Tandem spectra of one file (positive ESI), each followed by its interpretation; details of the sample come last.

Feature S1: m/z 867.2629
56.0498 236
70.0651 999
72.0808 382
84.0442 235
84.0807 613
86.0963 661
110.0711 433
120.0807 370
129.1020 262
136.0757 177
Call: Low-mass fragments fit 110.0711 C5H8N3+, 86.0963 C5H12N+, 84.0807 C5H10N+, 84.0442 C4H6NO+, 72.0808 C4H10N+, 70.0651 C4H8N+, 56.0498 C3H6N+. Commonly read as 110.0711 (histidine immonium), 86.0963 (leucine or isoleucine immonium), 84.0807 (lysine or pipecolate immonium), though other structures fit. tR 5.4 min.

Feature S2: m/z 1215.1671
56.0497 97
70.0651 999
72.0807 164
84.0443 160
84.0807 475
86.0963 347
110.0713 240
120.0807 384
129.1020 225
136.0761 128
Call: Low-mass fragments fit 110.0713 C5H8N3+, 86.0963 C5H12N+, 84.0807 C5H10N+, 84.0443 C4H6NO+, 72.0807 C4H10N+, 70.0651 C4H8N+, 56.0497 C3H6N+. Commonly read as 110.0713 (histidine immonium), 86.0963 (leucine or isoleucine immonium), 84.0807 (lysine or pipecolate immonium), though other structures fit. tR 5.3 min.

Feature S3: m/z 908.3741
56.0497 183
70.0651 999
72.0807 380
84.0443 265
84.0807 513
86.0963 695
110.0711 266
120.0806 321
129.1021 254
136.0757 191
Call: Low-mass fragments fit 110.0711 C5H8N3+, 86.0963 C5H12N+, 84.0807 C5H10N+, 84.0443 C4H6NO+, 72.0807 C4H10N+, 70.0651 C4H8N+, 56.0497 C3H6N+. Commonly read as 110.0711 (histidine immonium), 86.0963 (leucine or isoleucine immonium), 84.0807 (lysine or pipecolate immonium), though other structures fit. tR 5.2 min.

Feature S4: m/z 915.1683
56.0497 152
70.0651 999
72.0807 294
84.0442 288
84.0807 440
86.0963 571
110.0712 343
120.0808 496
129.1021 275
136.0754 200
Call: Low-mass fragments fit 110.0712 C5H8N3+, 86.0963 C5H12N+, 84.0807 C5H10N+, 84.0442 C4H6NO+, 72.0807 C4H10N+, 70.0651 C4H8N+, 56.0497 C3H6N+. Commonly read as 110.0712 (histidine immonium), 86.0963 (leucine or isoleucine immonium), 84.0807 (lysine or pipecolate immonium), though other structures fit. tR 5.3 min.

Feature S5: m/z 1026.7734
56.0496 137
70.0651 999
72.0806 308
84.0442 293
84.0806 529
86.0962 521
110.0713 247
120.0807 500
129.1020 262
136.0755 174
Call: Low-mass fragments fit 110.0713 C5H8N3+, 86.0962 C5H12N+, 84.0806 C5H10N+, 84.0442 C4H6NO+, 72.0806 C4H10N+, 70.0651 C4H8N+, 56.0496 C3H6N+. Commonly read as 110.0713 (histidine immonium), 86.0962 (leucine or isoleucine immonium), 84.0806 (lysine or pipecolate immonium), though other structures fit. tR 5.4 min.

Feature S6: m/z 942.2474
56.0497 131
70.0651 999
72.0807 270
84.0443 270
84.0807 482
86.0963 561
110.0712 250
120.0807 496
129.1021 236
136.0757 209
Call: Low-mass fragments fit 110.0712 C5H8N3+, 86.0963 C5H12N+, 84.0807 C5H10N+, 84.0443 C4H6NO+, 72.0807 C4H10N+, 70.0651 C4H8N+, 56.0497 C3H6N+. Commonly read as 110.0712 (histidine immonium), 86.0963 (leucine or isoleucine immonium), 84.0807 (lysine or pipecolate immonium), though other structures fit. tR 5.3 min.

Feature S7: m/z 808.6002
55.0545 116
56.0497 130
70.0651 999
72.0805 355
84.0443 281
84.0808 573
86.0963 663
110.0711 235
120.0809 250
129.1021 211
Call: Low-mass fragments fit 110.0711 C5H8N3+, 86.0963 C5H12N+, 84.0808 C5H10N+, 84.0443 C4H6NO+, 72.0805 C4H10N+, 70.0651 C4H8N+, 56.0497 C3H6N+, 55.0545 C4H7+. Commonly read as 110.0711 (histidine immonium), 86.0963 (leucine or isoleucine immonium), 84.0808 (lysine or pipecolate immonium), though other structures fit. tR 5.1 min.

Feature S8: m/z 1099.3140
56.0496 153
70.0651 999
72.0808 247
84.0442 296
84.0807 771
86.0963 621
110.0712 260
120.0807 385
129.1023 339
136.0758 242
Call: Low-mass fragments fit 110.0712 C5H8N3+, 86.0963 C5H12N+, 84.0807 C5H10N+, 84.0442 C4H6NO+, 72.0808 C4H10N+, 70.0651 C4H8N+, 56.0496 C3H6N+. Commonly read as 110.0712 (histidine immonium), 86.0963 (leucine or isoleucine immonium), 84.0807 (lysine or pipecolate immonium), though other structures fit. tR 5.4 min.

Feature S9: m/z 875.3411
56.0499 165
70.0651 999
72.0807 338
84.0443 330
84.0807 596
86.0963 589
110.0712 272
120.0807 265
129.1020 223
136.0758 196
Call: Low-mass fragments fit 110.0712 C5H8N3+, 86.0963 C5H12N+, 84.0807 C5H10N+, 84.0443 C4H6NO+, 72.0807 C4H10N+, 70.0651 C4H8N+, 56.0499 C3H6N+. Commonly read as 110.0712 (histidine immonium), 86.0963 (leucine or isoleucine immonium), 84.0807 (lysine or pipecolate immonium), though other structures fit. tR 5.4 min.

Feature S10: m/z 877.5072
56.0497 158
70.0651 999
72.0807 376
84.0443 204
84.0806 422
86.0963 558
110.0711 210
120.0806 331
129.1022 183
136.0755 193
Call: Low-mass fragments fit 110.0711 C5H8N3+, 86.0963 C5H12N+, 84.0806 C5H10N+, 84.0443 C4H6NO+, 72.0807 C4H10N+, 70.0651 C4H8N+, 56.0497 C3H6N+. Commonly read as 110.0711 (histidine immonium), 86.0963 (leucine or isoleucine immonium), 84.0806 (lysine or pipecolate immonium), though other structures fit. tR 5.4 min.

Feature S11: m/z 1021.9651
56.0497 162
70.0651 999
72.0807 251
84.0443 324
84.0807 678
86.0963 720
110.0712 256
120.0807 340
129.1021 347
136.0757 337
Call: Low-mass fragments fit 110.0712 C5H8N3+, 86.0963 C5H12N+, 84.0807 C5H10N+, 84.0443 C4H6NO+, 72.0807 C4H10N+, 70.0651 C4H8N+, 56.0497 C3H6N+. Commonly read as 110.0712 (histidine immonium), 86.0963 (leucine or isoleucine immonium), 84.0807 (lysine or pipecolate immonium), though other structures fit. tR 5.5 min.

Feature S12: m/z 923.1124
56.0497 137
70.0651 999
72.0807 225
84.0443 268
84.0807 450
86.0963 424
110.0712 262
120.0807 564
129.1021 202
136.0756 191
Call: Low-mass fragments fit 110.0712 C5H8N3+, 86.0963 C5H12N+, 84.0807 C5H10N+, 84.0443 C4H6NO+, 72.0807 C4H10N+, 70.0651 C4H8N+, 56.0497 C3H6N+. Commonly read as 110.0712 (histidine immonium), 86.0963 (leucine or isoleucine immonium), 84.0807 (lysine or pipecolate immonium), though other structures fit. tR 5.3 min.

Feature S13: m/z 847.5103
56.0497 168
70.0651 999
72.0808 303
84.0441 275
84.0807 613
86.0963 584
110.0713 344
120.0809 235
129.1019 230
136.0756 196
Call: Low-mass fragments fit 110.0713 C5H8N3+, 86.0963 C5H12N+, 84.0807 C5H10N+, 84.0441 C4H6NO+, 72.0808 C4H10N+, 70.0651 C4H8N+, 56.0497 C3H6N+. Commonly read as 110.0713 (histidine immonium), 86.0963 (leucine or isoleucine immonium), 84.0807 (lysine or pipecolate immonium), though other structures fit. tR 5.4 min.

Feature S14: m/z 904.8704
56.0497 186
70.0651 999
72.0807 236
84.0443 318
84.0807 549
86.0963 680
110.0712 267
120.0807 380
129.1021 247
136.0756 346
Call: Low-mass fragments fit 110.0712 C5H8N3+, 86.0963 C5H12N+, 84.0807 C5H10N+, 84.0443 C4H6NO+, 72.0807 C4H10N+, 70.0651 C4H8N+, 56.0497 C3H6N+. Commonly read as 110.0712 (histidine immonium), 86.0963 (leucine or isoleucine immonium), 84.0807 (lysine or pipecolate immonium), though other structures fit. tR 5.4 min.

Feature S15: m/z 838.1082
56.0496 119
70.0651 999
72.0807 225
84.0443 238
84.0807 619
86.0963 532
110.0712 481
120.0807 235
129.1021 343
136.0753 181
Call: Low-mass fragments fit 110.0712 C5H8N3+, 86.0963 C5H12N+, 84.0807 C5H10N+, 84.0443 C4H6NO+, 72.0807 C4H10N+, 70.0651 C4H8N+, 56.0496 C3H6N+. Commonly read as 110.0712 (histidine immonium), 86.0963 (leucine or isoleucine immonium), 84.0807 (lysine or pipecolate immonium), though other structures fit. tR 5.3 min.

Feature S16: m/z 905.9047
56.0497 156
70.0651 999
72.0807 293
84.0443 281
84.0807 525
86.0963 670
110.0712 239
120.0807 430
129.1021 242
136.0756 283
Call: Low-mass fragments fit 110.0712 C5H8N3+, 86.0963 C5H12N+, 84.0807 C5H10N+, 84.0443 C4H6NO+, 72.0807 C4H10N+, 70.0651 C4H8N+, 56.0497 C3H6N+. Commonly read as 110.0712 (histidine immonium), 86.0963 (leucine or isoleucine immonium), 84.0807 (lysine or pipecolate immonium), though other structures fit. tR 5.4 min.

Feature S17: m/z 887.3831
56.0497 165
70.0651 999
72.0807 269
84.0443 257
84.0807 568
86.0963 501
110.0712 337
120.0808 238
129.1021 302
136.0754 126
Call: Low-mass fragments fit 110.0712 C5H8N3+, 86.0963 C5H12N+, 84.0807 C5H10N+, 84.0443 C4H6NO+, 72.0807 C4H10N+, 70.0651 C4H8N+, 56.0497 C3H6N+. Commonly read as 110.0712 (histidine immonium), 86.0963 (leucine or isoleucine immonium), 84.0807 (lysine or pipecolate immonium), though other structures fit. tR 5.2 min.

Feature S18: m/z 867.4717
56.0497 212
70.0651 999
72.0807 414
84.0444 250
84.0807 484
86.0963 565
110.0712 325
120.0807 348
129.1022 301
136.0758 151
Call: Low-mass fragments fit 110.0712 C5H8N3+, 86.0963 C5H12N+, 84.0807 C5H10N+, 84.0444 C4H6NO+, 72.0807 C4H10N+, 70.0651 C4H8N+, 56.0497 C3H6N+. Commonly read as 110.0712 (histidine immonium), 86.0963 (leucine or isoleucine immonium), 84.0807 (lysine or pipecolate immonium), though other structures fit. tR 5.4 min.

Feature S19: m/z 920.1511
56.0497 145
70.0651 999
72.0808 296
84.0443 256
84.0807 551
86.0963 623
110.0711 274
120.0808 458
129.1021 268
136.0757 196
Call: Low-mass fragments fit 110.0711 C5H8N3+, 86.0963 C5H12N+, 84.0807 C5H10N+, 84.0443 C4H6NO+, 72.0808 C4H10N+, 70.0651 C4H8N+, 56.0497 C3H6N+. Commonly read as 110.0711 (histidine immonium), 86.0963 (leucine or isoleucine immonium), 84.0807 (lysine or pipecolate immonium), though other structures fit. tR 5.2 min.

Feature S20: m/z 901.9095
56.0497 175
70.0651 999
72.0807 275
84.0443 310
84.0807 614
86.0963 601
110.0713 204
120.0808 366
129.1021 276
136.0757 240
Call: Low-mass fragments fit 110.0713 C5H8N3+, 86.0963 C5H12N+, 84.0807 C5H10N+, 84.0443 C4H6NO+, 72.0807 C4H10N+, 70.0651 C4H8N+, 56.0497 C3H6N+. Commonly read as 110.0713 (histidine immonium), 86.0963 (leucine or isoleucine immonium), 84.0807 (lysine or pipecolate immonium), though other structures fit. tR 5.4 min.

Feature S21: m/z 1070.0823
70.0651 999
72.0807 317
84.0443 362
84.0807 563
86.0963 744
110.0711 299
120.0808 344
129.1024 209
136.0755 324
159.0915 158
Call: Low-mass fragments fit 159.0915 C10H11N2+, 110.0711 C5H8N3+, 86.0963 C5H12N+, 84.0807 C5H10N+, 84.0443 C4H6NO+, 72.0807 C4H10N+, 70.0651 C4H8N+. Commonly read as 159.0915 (tryptophan immonium), 110.0711 (histidine immonium), 86.0963 (leucine or isoleucine immonium), though other structures fit. tR 5.4 min.

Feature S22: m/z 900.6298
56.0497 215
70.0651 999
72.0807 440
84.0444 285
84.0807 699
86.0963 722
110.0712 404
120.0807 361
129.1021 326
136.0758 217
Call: Low-mass fragments fit 110.0712 C5H8N3+, 86.0963 C5H12N+, 84.0807 C5H10N+, 84.0444 C4H6NO+, 72.0807 C4H10N+, 70.0651 C4H8N+, 56.0497 C3H6N+. Commonly read as 110.0712 (histidine immonium), 86.0963 (leucine or isoleucine immonium), 84.0807 (lysine or pipecolate immonium), though other structures fit. tR 5.2 min.

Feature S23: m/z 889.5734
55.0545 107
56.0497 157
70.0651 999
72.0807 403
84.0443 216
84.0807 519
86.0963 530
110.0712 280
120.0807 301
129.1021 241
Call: Low-mass fragments fit 110.0712 C5H8N3+, 86.0963 C5H12N+, 84.0807 C5H10N+, 84.0443 C4H6NO+, 72.0807 C4H10N+, 70.0651 C4H8N+, 56.0497 C3H6N+, 55.0545 C4H7+. Commonly read as 110.0712 (histidine immonium), 86.0963 (leucine or isoleucine immonium), 84.0807 (lysine or pipecolate immonium), though other structures fit. tR 5.2 min.

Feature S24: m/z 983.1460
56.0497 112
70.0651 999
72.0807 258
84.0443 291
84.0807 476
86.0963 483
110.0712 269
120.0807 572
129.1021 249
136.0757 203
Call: Low-mass fragments fit 110.0712 C5H8N3+, 86.0963 C5H12N+, 84.0807 C5H10N+, 84.0443 C4H6NO+, 72.0807 C4H10N+, 70.0651 C4H8N+, 56.0497 C3H6N+. Commonly read as 110.0712 (histidine immonium), 86.0963 (leucine or isoleucine immonium), 84.0807 (lysine or pipecolate immonium), though other structures fit. tR 5.2 min.

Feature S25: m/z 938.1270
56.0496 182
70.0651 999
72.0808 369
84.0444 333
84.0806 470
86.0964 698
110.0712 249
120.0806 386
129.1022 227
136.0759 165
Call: Low-mass fragments fit 110.0712 C5H8N3+, 86.0964 C5H12N+, 84.0806 C5H10N+, 84.0444 C4H6NO+, 72.0808 C4H10N+, 70.0651 C4H8N+, 56.0496 C3H6N+. Commonly read as 110.0712 (histidine immonium), 86.0964 (leucine or isoleucine immonium), 84.0806 (lysine or pipecolate immonium), though other structures fit. tR 5.3 min.

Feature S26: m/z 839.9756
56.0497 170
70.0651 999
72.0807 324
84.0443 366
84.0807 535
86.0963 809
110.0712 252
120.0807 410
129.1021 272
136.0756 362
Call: Low-mass fragments fit 110.0712 C5H8N3+, 86.0963 C5H12N+, 84.0807 C5H10N+, 84.0443 C4H6NO+, 72.0807 C4H10N+, 70.0651 C4H8N+, 56.0497 C3H6N+. Commonly read as 110.0712 (histidine immonium), 86.0963 (leucine or isoleucine immonium), 84.0807 (lysine or pipecolate immonium), though other structures fit. tR 5.4 min.

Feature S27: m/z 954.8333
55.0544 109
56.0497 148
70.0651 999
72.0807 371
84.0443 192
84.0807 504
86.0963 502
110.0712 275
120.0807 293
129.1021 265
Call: Low-mass fragments fit 110.0712 C5H8N3+, 86.0963 C5H12N+, 84.0807 C5H10N+, 84.0443 C4H6NO+, 72.0807 C4H10N+, 70.0651 C4H8N+, 56.0497 C3H6N+, 55.0544 C4H7+. Commonly read as 110.0712 (histidine immonium), 86.0963 (leucine or isoleucine immonium), 84.0807 (lysine or pipecolate immonium), though other structures fit. tR 5.2 min.

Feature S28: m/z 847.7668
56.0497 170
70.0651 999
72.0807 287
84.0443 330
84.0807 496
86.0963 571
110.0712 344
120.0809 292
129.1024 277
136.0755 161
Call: Low-mass fragments fit 110.0712 C5H8N3+, 86.0963 C5H12N+, 84.0807 C5H10N+, 84.0443 C4H6NO+, 72.0807 C4H10N+, 70.0651 C4H8N+, 56.0497 C3H6N+. Commonly read as 110.0712 (histidine immonium), 86.0963 (leucine or isoleucine immonium), 84.0807 (lysine or pipecolate immonium), though other structures fit. tR 5.2 min.

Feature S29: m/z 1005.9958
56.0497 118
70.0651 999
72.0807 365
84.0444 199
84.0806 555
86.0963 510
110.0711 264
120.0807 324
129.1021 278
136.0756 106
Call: Low-mass fragments fit 110.0711 C5H8N3+, 86.0963 C5H12N+, 84.0806 C5H10N+, 84.0444 C4H6NO+, 72.0807 C4H10N+, 70.0651 C4H8N+, 56.0497 C3H6N+. Commonly read as 110.0711 (histidine immonium), 86.0963 (leucine or isoleucine immonium), 84.0806 (lysine or pipecolate immonium), though other structures fit. tR 5.3 min.

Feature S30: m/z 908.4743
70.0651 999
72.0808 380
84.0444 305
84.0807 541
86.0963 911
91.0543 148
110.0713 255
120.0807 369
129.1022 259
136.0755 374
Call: Low-mass fragments fit 110.0713 C5H8N3+, 91.0543 C7H7+, 86.0963 C5H12N+, 84.0807 C5H10N+, 84.0444 C4H6NO+, 72.0808 C4H10N+, 70.0651 C4H8N+. Commonly read as 110.0713 (histidine immonium), 86.0963 (leucine or isoleucine immonium), 84.0807 (lysine or pipecolate immonium), though other structures fit. tR 5.5 min.

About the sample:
Organism or sample type: Mus musculus
Mass spectrometer: Q Exactive
Run details: genotype: wild type; material: liver; extract: 70% methanol
Title: BAAT knockout mouse metabolome
